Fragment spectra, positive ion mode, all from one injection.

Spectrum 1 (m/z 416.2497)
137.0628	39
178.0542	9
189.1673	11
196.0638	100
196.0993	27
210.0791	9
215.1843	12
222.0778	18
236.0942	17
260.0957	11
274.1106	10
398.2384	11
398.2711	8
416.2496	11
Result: Ion formula probably C17H38NO10+. The call may need more than this one scan. Some main peaks are unassigned, so the spectrum may be mixed. It comes off at 6.9 min.

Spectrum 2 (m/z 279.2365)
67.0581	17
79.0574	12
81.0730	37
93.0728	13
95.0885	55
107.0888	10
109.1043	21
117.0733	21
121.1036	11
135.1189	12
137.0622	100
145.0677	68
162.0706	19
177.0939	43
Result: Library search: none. No formula scored well. It comes off at 7.1 min.

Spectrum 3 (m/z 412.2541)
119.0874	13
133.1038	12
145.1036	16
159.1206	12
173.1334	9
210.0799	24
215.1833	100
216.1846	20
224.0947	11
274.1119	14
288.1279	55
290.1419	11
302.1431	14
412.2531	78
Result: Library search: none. Tentative formulas, best first: C22H38NO4S+ 0.09. Small ions: 173.1334 C13H17+, 119.0874 C9H11+. It comes off at 7.1 min.

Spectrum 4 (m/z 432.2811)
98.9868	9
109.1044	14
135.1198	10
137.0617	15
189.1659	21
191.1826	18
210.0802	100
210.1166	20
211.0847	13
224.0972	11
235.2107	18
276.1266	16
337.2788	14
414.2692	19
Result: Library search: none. No formula scored well. It comes off at 7.2 min.

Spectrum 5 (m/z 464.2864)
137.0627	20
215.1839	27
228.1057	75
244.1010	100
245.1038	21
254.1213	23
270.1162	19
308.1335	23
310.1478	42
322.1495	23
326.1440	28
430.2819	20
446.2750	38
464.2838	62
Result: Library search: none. No formula scored well. It comes off at 7.2 min.

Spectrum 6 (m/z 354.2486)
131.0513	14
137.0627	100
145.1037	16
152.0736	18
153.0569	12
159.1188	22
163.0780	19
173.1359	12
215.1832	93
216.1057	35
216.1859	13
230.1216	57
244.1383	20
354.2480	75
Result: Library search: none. No formula scored well. It comes off at 7.2 min.

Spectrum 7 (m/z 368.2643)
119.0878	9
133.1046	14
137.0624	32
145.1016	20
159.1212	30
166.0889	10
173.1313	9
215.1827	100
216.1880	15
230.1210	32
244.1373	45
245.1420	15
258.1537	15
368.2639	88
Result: Ion formula probably C21H38NO2S+. It comes off at 7.3 min.

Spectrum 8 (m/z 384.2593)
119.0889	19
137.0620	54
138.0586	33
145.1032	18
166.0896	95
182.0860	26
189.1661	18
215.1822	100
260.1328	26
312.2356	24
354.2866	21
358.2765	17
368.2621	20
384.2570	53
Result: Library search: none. No formula scored well. Small ions: 145.1032 C11H13+. It comes off at 7.3 min.

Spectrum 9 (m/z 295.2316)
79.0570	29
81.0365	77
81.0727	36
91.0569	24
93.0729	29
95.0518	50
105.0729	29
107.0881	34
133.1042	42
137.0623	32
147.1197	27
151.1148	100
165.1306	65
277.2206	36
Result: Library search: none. No formula scored well. It comes off at 7.3 min.

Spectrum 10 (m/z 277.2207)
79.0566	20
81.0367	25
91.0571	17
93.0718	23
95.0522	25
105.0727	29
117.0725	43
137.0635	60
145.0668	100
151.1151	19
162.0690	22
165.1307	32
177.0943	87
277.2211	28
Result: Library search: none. No formula scored well. It comes off at 7.3 min.

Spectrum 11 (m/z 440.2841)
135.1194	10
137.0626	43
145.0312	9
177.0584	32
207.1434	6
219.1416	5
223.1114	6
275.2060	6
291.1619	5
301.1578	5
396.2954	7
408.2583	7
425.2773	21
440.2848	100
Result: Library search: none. No formula scored well. Neutral losses: CO2 to 396.2954. It comes off at 7.4 min.

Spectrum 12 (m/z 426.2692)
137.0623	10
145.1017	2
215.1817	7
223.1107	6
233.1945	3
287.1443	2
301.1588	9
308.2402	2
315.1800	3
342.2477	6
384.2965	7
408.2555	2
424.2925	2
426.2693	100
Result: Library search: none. No formula scored well. Small ions: 145.1017 C11H13+. It comes off at 7.5 min.

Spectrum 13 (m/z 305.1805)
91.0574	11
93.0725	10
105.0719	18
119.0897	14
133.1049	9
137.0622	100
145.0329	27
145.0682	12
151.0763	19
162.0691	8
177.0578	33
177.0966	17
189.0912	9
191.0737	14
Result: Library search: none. No formula scored well. It comes off at 7.6 min.

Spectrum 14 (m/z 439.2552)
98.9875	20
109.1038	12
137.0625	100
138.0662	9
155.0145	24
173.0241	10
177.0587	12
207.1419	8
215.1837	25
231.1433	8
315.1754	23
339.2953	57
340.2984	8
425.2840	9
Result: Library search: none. No formula scored well. It comes off at 7.6 min.

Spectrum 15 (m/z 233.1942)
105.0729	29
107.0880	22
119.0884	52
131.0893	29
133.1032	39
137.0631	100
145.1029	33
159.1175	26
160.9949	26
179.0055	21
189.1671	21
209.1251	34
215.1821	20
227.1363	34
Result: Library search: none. No formula scored well. It comes off at 7.6 min.

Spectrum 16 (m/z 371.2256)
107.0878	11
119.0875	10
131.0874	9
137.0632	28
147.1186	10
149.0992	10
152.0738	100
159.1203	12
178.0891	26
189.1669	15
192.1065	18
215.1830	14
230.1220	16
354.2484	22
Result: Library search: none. No formula scored well. Small ions: 147.1186 C11H15+, 131.0874 C10H11+. It comes off at 7.6 min.

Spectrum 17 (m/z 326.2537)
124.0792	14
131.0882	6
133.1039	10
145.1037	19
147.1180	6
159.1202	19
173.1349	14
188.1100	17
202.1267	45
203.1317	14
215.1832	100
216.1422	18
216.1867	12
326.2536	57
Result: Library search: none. No formula scored well. It comes off at 7.6 min.

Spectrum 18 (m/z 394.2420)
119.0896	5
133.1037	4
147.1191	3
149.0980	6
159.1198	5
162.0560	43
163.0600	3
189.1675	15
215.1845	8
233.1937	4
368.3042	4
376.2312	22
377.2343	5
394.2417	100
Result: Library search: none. Tentative formulas, best first: C22H36NO3S+ 0.55. Assuming C22H36NO3S+: fragments: 376.2312 C22H34NO2S+, 215.1845 C13H27S+, 189.1675 C11H25S+, 162.0560 C9H8NO2+, 149.0980 C10H13O+, 119.0896 C6H15S+. It comes off at 7.8 min.

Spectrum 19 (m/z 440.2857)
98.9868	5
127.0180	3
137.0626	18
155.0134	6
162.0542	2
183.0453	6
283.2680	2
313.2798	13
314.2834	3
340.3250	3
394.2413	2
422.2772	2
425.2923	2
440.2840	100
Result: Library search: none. No formula scored well. Neutral losses: H2O to 422.2772. It comes off at 7.8 min.

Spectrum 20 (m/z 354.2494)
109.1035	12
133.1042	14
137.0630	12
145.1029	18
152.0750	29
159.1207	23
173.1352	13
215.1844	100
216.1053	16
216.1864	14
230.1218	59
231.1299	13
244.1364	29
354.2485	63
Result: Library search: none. No formula scored well. Small ions: 145.1029 C11H13+. It comes off at 7.8 min.

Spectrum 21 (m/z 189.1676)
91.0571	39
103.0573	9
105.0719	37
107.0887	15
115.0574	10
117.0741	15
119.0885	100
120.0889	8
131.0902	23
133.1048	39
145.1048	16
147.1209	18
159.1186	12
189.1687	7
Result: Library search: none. No formula scored well. Neutral losses: C3H6 to 147.1209, C4H8 to 133.1048. Small ions: 159.1186 C12H15+. It comes off at 7.8 min.

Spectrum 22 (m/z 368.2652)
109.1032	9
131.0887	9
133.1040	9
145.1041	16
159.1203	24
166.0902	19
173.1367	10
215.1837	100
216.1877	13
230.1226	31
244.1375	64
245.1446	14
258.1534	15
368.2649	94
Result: Ion formula probably C21H38NO2S+. It comes off at 7.9 min.
Annotated peaks: 166.0902 C6H16NO2S+ | 173.1367 C10H21S+ | 215.1837 C13H27S+ | 230.1226 C11H20NO2S+ | 244.1375 C12H22NO2S+ | 258.1534 C13H24NO2S+ | 368.2649 C21H38NO2S+ precursor

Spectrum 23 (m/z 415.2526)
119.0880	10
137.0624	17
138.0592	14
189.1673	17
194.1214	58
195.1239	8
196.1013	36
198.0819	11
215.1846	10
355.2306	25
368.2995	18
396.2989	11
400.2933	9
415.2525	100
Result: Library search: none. No formula scored well. It comes off at 8.0 min.

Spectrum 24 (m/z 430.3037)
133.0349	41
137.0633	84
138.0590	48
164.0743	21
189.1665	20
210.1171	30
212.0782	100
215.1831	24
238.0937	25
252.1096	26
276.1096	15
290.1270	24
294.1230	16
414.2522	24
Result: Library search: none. No formula scored well. It comes off at 8.1 min.

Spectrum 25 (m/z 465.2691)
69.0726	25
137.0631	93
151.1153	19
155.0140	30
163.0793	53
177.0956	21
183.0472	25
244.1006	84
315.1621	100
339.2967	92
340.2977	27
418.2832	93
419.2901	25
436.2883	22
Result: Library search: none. No formula scored well. It comes off at 8.1 min.

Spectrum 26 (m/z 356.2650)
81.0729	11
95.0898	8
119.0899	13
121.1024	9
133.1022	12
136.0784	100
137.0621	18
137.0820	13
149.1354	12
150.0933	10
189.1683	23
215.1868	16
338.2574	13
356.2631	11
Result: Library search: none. No formula scored well. Neutral losses: H2O to 338.2574. Small ions: 150.0933 C9H12NO+, 133.1022 C10H13+, 121.1024 C9H13+. It comes off at 8.1 min.

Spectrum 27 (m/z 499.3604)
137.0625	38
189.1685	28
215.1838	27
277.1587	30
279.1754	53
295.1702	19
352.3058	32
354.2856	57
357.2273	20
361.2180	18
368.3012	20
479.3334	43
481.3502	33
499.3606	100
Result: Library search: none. No formula scored well. It comes off at 8.1 min.

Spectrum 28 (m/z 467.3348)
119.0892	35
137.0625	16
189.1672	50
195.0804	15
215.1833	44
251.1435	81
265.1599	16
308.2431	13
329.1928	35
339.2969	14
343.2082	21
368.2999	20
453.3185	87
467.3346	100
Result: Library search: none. No formula scored well. It comes off at 8.1 min.

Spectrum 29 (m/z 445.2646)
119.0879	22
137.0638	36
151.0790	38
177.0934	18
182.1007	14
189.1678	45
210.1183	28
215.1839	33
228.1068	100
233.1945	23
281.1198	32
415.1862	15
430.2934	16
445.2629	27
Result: Ion formula probably C19H41O11+. The call may need more than this one scan. Some main peaks are unassigned, so the spectrum may be mixed. It comes off at 8.2 min.

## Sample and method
Source given for the study: food metagenome
Mass spectrometer: maXis
Sample: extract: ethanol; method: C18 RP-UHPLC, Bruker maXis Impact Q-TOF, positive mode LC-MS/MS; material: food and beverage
Data set: Global Foodomics dataset 3500
MassIVE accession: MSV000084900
